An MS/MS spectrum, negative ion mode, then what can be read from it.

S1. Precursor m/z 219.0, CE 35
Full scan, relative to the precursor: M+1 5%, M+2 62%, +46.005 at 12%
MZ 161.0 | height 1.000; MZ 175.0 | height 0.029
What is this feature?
The ion is C8H5Cl2O3-. This scan alone may not settle the call. RT 567 s.

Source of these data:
Listed for the study as a whole: Jatropha curcas, blank sample
Instrument: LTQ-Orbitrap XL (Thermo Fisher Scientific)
Run details: tissue: fruit; dev stage: stage 1 (female flower-buds); isolate: KDRI2022_SE15_JC0001; organism: Jatropha curcas
Study: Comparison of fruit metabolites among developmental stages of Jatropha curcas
